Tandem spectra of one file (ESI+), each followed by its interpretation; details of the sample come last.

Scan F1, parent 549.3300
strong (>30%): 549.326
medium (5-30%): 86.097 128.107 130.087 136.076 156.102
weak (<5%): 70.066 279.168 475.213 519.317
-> Fragments with one fitting formula: 86.097 C5H12N+, 70.066 C4H8N+. RT = 11.6 min

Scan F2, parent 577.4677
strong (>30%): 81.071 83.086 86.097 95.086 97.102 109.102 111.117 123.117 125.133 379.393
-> Fragments with one fitting formula: 125.133 C9H17+, 123.117 C9H15+, 111.117 C8H15+, 109.102 C8H13+, 97.102 C7H13+, 95.086 C7H11+, 86.097 C5H12N+, 83.086 C6H11+, 81.071 C6H9+. RT = 11.6 min

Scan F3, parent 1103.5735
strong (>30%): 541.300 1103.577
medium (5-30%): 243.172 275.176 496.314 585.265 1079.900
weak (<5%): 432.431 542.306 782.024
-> Ion formula probably C53H80N10NaO14+. This ion alone may not settle the call. RT = 11.7 min

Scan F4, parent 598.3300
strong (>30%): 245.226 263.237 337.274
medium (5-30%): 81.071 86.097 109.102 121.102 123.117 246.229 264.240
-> Fragments with one fitting formula: 123.117 C9H15+, 121.102 C9H13+, 109.102 C8H13+, 86.097 C5H12N+, 81.071 C6H9+. RT = 11.7 min

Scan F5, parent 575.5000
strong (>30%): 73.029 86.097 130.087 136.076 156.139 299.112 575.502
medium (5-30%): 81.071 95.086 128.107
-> Fragments with one fitting formula: 130.087 C6H12NO2+, 95.086 C7H11+, 86.097 C5H12N+, 81.071 C6H9+, 73.029 C3H5O2+. RT = 11.7 min

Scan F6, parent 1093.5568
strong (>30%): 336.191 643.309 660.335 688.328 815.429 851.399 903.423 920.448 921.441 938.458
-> No confident match or formula. RT = 11.7 min

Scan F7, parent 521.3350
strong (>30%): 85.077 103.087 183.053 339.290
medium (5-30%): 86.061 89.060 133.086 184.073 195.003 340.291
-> Fragments with one fitting formula: 103.087 C4H11N2O+, 89.060 C4H9O2+, 86.061 C4H8NO+, 85.077 C4H9N2+. RT = 11.8 min

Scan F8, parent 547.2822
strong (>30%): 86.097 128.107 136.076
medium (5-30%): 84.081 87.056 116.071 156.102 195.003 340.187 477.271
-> Fragments with one fitting formula: 116.071 C5H10NO2+, 87.056 C3H7N2O+, 86.097 C5H12N+, 84.081 C5H10N+. RT = 11.8 min

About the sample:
Organism or sample type: Nostoc punctiforme
MS platform: Q Exactive
Preparation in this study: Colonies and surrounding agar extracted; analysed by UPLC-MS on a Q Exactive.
Genotype: wild type
Strain: ATCC 29133 (PCC 73102)
Extract: colony and surrounding agar
Study: Nostoc punctiforme ATCC 29133
MassIVE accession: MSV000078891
